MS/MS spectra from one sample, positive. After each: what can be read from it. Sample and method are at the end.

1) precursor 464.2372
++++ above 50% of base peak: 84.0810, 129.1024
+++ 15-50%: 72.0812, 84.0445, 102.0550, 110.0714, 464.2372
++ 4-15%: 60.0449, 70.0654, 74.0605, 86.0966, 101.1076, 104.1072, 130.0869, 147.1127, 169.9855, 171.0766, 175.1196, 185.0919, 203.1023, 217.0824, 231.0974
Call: Fragments with one fitting formula: 171.0766 C7H11N2O3+, 147.1127 C6H15N2O2+, 130.0869 C6H12NO2+, 110.0714 C5H8N3+, 104.1072 C5H14NO+, 102.0550 C4H8NO2+, 101.1076 C5H13N2+, 86.0966 C5H12N+, 84.0810 C5H10N+, 84.0445 C4H6NO+, 74.0605 C3H8NO+, 72.0812 C4H10N+, 70.0654 C4H8N+, 60.0449 C2H6NO+. No formula scored well. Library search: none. tR 0.3 min.

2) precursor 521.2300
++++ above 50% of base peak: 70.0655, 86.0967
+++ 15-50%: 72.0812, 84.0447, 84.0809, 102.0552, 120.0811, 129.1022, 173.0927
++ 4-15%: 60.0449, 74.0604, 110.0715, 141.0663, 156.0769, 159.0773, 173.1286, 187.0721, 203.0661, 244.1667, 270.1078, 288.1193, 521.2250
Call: Fragments with one fitting formula: 156.0769 C6H10N3O2+, 141.0663 C6H9N2O2+, 120.0811 C8H10N+, 110.0715 C5H8N3+, 102.0552 C4H8NO2+, 86.0967 C5H12N+, 84.0809 C5H10N+, 84.0447 C4H6NO+, 74.0604 C3H8NO+, 72.0812 C4H10N+, 70.0655 C4H8N+, 60.0449 C2H6NO+. No formula scored well. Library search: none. tR 0.7 min.

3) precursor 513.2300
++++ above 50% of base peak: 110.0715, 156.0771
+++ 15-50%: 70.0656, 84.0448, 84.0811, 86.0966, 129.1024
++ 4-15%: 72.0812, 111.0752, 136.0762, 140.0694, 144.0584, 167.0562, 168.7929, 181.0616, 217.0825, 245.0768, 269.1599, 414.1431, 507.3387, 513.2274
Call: Likely formula C21H32N6O9 ([M+H]+, ion C21H33N6O9+). tR 1.0 min.
Annotated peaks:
m/z 70.0656 C4H8N+
m/z 72.0812 C4H10N+
m/z 84.0448 C4H6NO+
m/z 84.0811 C5H10N+
m/z 86.0966 C5H12N+
m/z 110.0715 C5H8N3+
m/z 136.0762 C8H10NO+
m/z 156.0771 C6H10N3O2+
m/z 181.0616 C8H9N2O3+
m/z 217.0825 C8H13N2O5+
m/z 245.0768 C9H13N2O6+
m/z 269.1599 C11H25O7+
m/z 414.1431 C19H20N5O6+ loss of C2H13NO3
m/z 513.2274 C21H33N6O9+ (precursor)
Chance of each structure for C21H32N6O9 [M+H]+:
CC(C)CC(NC(=O)C(CCC(=O)O)NC(=O)C(N)CC(=O)O)C(=O)NC(Cc1cnc[nH]1)C(=O)O (in silico), p=0.07
CCC(C)C(NC(=O)C(CCC(=O)O)NC(=O)C(N)CC(=O)O)C(=O)NC(Cc1cnc[nH]1)C(=O)O (in silico), p=0.05
not listed, p=0.88

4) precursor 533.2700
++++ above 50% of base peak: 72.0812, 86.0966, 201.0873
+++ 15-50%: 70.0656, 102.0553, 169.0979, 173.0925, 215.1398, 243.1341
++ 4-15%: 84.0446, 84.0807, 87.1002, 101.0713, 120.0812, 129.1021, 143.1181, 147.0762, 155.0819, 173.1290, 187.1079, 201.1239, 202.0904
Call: Fragments with one fitting formula: 173.1290 C8H17N2O2+, 173.0925 C7H13N2O3+, 155.0819 C7H11N2O2+, 147.0762 C5H11N2O3+, 143.1181 C7H15N2O+, 120.0812 C8H10N+, 102.0553 C4H8NO2+, 101.0713 C4H9N2O+, 86.0966 C5H12N+, 84.0807 C5H10N+, 84.0446 C4H6NO+, 72.0812 C4H10N+, 70.0656 C4H8N+. Ranked ion formulas (unconfirmed): C24H41N2O11+ (score 0.48, explains 94%). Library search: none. tR 1.4 min.

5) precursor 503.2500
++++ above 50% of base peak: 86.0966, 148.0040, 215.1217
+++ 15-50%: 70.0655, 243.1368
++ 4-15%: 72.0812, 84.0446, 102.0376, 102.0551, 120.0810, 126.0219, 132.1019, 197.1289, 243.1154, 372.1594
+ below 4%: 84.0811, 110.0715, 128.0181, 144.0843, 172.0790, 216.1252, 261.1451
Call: Fragments with one fitting formula: 132.1019 C6H14NO2+, 120.0810 C8H10N+, 102.0551 C4H8NO2+, 86.0966 C5H12N+, 84.0446 C4H6NO+, 72.0812 C4H10N+, 70.0655 C4H8N+. No formula scored well. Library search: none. tR 3.7 min.

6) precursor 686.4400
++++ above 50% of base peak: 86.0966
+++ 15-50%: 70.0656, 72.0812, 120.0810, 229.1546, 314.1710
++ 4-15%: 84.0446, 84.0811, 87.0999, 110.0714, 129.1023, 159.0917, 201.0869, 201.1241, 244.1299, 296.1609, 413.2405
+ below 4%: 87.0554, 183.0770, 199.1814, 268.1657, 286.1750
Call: Fragments with one fitting formula: 120.0810 C8H10N+, 110.0714 C5H8N3+, 86.0966 C5H12N+, 84.0446 C4H6NO+, 72.0812 C4H10N+, 70.0656 C4H8N+. No formula scored well. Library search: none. tR 3.8 min.

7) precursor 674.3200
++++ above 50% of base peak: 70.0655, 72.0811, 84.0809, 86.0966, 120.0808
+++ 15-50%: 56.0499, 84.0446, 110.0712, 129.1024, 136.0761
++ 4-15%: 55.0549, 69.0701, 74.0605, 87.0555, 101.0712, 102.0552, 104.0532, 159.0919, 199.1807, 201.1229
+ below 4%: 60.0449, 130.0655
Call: Fragments with one fitting formula: 159.0919 C10H11N2+, 136.0761 C8H10NO+, 120.0808 C8H10N+, 110.0712 C5H8N3+, 102.0552 C4H8NO2+, 101.0712 C4H9N2O+, 87.0555 C3H7N2O+, 86.0966 C5H12N+, 84.0809 C5H10N+, 84.0446 C4H6NO+, 74.0605 C3H8NO+, 72.0811 C4H10N+, 70.0655 C4H8N+, 56.0499 C3H6N+, 55.0549 C4H7+. Ranked ion formulas (unconfirmed): C37H48N5O3S2+ (score 0.21, explains 100%). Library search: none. tR 4.0 min.

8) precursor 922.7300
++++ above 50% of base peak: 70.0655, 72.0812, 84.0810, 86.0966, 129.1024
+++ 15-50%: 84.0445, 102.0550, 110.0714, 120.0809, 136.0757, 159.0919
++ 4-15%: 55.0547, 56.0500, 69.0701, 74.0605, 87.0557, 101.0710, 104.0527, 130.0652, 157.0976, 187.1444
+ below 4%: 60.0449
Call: Fragments with one fitting formula: 159.0919 C10H11N2+, 120.0809 C8H10N+, 110.0714 C5H8N3+, 102.0550 C4H8NO2+, 101.0710 C4H9N2O+, 87.0557 C3H7N2O+, 86.0966 C5H12N+, 84.0810 C5H10N+, 84.0445 C4H6NO+, 74.0605 C3H8NO+, 72.0812 C4H10N+, 70.0655 C4H8N+, 69.0701 C5H9+, 56.0500 C3H6N+, 55.0547 C4H7+. No formula scored well. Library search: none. tR 4.6 min.

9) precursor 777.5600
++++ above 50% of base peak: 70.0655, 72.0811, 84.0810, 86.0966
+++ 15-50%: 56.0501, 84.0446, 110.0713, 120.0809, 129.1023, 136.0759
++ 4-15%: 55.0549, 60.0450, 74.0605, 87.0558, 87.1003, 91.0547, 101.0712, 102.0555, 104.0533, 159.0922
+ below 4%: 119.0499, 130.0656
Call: Fragments with one fitting formula: 136.0759 C8H10NO+, 120.0809 C8H10N+, 110.0713 C5H8N3+, 102.0555 C4H8NO2+, 101.0712 C4H9N2O+, 87.0558 C3H7N2O+, 86.0966 C5H12N+, 84.0810 C5H10N+, 84.0446 C4H6NO+, 74.0605 C3H8NO+, 72.0811 C4H10N+, 70.0655 C4H8N+, 60.0450 C2H6NO+, 56.0501 C3H6N+, 55.0549 C4H7+. No formula scored well. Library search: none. tR 4.7 min.

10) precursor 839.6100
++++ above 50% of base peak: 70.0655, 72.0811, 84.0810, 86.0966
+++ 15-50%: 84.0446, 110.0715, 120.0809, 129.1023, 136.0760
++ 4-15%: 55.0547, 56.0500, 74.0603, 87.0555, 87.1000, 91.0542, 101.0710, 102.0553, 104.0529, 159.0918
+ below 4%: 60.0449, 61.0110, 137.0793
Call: Fragments with one fitting formula: 159.0918 C10H11N2+, 136.0760 C8H10NO+, 120.0809 C8H10N+, 110.0715 C5H8N3+, 102.0553 C4H8NO2+, 101.0710 C4H9N2O+, 91.0542 C7H7+, 87.0555 C3H7N2O+, 86.0966 C5H12N+, 84.0810 C5H10N+, 84.0446 C4H6NO+, 74.0603 C3H8NO+, 72.0811 C4H10N+, 70.0655 C4H8N+, 56.0500 C3H6N+, 55.0547 C4H7+. No formula scored well. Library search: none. tR 4.7 min.

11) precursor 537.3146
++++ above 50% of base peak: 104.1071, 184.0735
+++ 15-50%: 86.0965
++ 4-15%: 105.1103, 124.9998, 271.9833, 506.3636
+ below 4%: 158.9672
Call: Ranked ion formulas (unconfirmed): C26H46N2NaO8+ (score 0.54, explains 81%). The first would be C26H46N2O8 as [M+Na]+. Under C26H46N2NaO8+: assigned ions: 184.0735 C10H11NNaO+, 104.1071 C5H14NO+, 86.0965 C5H12N+. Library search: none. tR 6.9 min.

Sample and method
Organism or sample type: Mus musculus
Acquired on: Q Exactive
Preparation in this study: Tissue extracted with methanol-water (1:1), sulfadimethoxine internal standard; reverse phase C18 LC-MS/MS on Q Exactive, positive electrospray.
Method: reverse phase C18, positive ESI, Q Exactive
Extract: methanol-water (1:1)
Material: duodenum
Data set: ABX 3D Mouse Plates 1-16
Accession: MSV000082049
